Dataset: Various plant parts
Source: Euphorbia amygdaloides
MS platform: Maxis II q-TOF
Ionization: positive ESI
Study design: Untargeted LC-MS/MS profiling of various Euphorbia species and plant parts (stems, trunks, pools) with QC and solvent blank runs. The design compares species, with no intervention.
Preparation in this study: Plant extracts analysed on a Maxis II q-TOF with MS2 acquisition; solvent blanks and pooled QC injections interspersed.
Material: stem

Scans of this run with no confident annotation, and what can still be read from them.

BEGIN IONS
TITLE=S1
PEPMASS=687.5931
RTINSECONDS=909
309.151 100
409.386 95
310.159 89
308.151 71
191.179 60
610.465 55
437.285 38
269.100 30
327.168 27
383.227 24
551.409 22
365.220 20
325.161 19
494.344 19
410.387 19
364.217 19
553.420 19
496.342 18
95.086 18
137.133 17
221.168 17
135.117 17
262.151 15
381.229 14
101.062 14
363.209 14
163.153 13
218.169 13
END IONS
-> Tentative composition C44H79O5+. Some main peaks are unassigned, so the spectrum may be mixed.

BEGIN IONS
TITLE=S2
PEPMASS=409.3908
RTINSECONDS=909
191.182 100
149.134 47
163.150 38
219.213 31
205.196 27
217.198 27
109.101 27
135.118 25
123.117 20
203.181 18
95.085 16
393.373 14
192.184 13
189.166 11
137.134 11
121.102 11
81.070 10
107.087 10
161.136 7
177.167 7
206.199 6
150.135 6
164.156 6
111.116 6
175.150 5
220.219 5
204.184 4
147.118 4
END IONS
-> Fragments with one fitting formula: 149.134 C11H17+, 135.118 C10H15+, 123.117 C9H15+, 121.102 C9H13+, 111.116 C8H15+. Formula: undetermined. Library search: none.

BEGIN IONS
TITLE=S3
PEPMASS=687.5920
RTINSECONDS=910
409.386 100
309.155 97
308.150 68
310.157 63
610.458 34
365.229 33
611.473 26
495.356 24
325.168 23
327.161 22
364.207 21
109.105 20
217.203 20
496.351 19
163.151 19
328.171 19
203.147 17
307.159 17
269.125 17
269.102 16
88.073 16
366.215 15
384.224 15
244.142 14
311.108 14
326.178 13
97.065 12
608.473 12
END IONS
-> Tentative composition C44H79O5+. This scan alone may not settle the call. Some main peaks are unassigned, so the spectrum may be mixed.

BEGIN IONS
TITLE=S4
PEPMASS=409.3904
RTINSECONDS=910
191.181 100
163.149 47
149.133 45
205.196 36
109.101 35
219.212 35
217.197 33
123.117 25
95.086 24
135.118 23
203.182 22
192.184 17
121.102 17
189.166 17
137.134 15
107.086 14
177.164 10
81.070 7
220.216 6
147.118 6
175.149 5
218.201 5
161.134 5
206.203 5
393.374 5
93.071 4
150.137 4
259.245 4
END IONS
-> Fragments with one fitting formula: 163.149 C12H19+, 149.133 C11H17+, 137.134 C10H17+, 135.118 C10H15+, 123.117 C9H15+, 121.102 C9H13+, 107.086 C8H11+, 95.086 C7H11+. Formula: undetermined. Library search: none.

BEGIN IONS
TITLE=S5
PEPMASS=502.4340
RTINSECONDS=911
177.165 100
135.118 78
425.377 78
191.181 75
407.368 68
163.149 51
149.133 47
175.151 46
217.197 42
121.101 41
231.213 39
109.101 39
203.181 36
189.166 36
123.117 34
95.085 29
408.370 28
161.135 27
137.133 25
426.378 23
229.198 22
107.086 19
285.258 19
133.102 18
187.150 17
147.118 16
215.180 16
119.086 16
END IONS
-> Fragments with one fitting formula: 163.149 C12H19+, 149.133 C11H17+, 137.133 C10H17+, 135.118 C10H15+, 123.117 C9H15+, 121.101 C9H13+, 107.086 C8H11+. Tentative formulas, best first: C31H56N3O2+ (score 0.10, explains 87%). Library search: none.

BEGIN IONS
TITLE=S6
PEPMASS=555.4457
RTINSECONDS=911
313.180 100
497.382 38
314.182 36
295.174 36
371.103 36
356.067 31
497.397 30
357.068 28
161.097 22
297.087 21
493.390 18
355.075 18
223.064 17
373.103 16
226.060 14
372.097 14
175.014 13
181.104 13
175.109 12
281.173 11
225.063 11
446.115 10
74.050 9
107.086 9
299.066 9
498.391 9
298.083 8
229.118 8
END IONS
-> Fragments with one fitting formula: 107.086 C8H11+. Formula: undetermined. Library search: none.

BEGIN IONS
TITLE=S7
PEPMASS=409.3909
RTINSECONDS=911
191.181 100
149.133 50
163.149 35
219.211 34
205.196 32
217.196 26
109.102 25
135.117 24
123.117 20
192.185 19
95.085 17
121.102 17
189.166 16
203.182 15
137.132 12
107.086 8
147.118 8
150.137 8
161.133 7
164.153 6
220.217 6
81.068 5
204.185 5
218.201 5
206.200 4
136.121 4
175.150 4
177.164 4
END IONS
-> Fragments with one fitting formula: 163.149 C12H19+, 149.133 C11H17+, 123.117 C9H15+, 121.102 C9H13+, 109.102 C8H13+, 107.086 C8H11+. Formula: undetermined. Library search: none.

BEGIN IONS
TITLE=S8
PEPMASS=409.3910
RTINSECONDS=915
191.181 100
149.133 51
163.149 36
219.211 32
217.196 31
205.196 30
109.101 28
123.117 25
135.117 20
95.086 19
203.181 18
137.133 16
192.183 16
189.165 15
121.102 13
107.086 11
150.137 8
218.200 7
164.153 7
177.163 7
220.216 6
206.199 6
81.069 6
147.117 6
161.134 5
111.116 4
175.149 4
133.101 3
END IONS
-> Fragments with one fitting formula: 163.149 C12H19+, 149.133 C11H17+, 135.117 C10H15+, 123.117 C9H15+, 121.102 C9H13+, 107.086 C8H11+. Formula: undetermined. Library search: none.

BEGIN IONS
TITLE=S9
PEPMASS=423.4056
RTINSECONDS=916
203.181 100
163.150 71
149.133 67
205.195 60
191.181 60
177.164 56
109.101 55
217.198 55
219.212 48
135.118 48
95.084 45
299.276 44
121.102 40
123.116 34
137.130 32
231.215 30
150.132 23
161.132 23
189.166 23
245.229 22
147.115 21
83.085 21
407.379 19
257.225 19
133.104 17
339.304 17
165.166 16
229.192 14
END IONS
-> Fragments with one fitting formula: 149.133 C11H17+, 135.118 C10H15+, 121.102 C9H13+, 109.101 C8H13+, 83.085 C6H11+. Formula: undetermined. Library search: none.

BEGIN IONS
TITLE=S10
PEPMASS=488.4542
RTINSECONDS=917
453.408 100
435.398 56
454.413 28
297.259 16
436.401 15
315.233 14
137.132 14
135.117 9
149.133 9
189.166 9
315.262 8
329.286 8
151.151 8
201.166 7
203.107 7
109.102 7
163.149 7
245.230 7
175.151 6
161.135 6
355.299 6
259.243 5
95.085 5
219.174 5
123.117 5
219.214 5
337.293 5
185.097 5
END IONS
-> Fragments with one fitting formula: 163.149 C12H19+, 149.133 C11H17+, 135.117 C10H15+, 109.102 C8H13+. Formula: undetermined. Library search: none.

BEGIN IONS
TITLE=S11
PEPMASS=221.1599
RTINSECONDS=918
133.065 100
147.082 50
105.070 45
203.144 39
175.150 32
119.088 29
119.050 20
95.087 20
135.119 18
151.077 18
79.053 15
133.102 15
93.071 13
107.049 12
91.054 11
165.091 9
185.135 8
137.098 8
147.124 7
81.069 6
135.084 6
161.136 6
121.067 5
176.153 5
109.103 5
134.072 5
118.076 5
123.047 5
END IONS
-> Fragments with one fitting formula: 147.124 C5H15N4O+. Formula: undetermined. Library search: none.

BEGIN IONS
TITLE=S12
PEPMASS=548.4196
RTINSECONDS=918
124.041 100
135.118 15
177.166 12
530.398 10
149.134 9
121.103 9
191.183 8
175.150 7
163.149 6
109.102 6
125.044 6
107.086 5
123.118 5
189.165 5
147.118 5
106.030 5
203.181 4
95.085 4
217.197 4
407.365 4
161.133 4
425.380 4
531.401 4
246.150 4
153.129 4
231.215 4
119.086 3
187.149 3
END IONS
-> Fragments with one fitting formula: 163.149 C12H19+, 149.134 C11H17+, 135.118 C10H15+, 123.118 C9H15+, 109.102 C8H13+, 107.086 C8H11+. Formula: undetermined. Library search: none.

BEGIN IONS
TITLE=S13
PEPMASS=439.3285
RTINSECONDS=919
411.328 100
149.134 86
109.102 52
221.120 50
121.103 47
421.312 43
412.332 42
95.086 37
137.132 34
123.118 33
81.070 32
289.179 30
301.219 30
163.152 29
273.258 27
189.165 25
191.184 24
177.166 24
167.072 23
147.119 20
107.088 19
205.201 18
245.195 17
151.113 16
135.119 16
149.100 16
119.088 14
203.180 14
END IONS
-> Fragments with one fitting formula: 151.113 C10H15O+, 123.118 C9H15+, 121.103 C9H13+, 109.102 C8H13+, 95.086 C7H11+. Formula: undetermined. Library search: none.

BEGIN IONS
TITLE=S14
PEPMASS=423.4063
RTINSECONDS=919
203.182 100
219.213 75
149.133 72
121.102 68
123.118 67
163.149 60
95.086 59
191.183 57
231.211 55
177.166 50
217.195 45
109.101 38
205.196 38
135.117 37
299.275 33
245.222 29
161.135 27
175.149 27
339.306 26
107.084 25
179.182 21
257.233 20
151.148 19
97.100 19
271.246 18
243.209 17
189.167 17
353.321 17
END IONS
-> Fragments with one fitting formula: 163.149 C12H19+, 149.133 C11H17+, 135.117 C10H15+, 123.118 C9H15+, 121.102 C9H13+, 97.100 C7H13+, 95.086 C7H11+. Formula: undetermined. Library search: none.

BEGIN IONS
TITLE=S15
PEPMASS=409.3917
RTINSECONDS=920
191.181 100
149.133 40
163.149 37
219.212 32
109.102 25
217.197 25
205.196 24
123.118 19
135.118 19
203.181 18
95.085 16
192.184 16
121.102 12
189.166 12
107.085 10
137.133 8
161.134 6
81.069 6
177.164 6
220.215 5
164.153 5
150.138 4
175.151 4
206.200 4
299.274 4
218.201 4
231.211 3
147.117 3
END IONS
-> Fragments with one fitting formula: 163.149 C12H19+, 149.133 C11H17+, 137.133 C10H17+, 135.118 C10H15+, 123.118 C9H15+, 121.102 C9H13+, 109.102 C8H13+. Formula: undetermined. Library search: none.
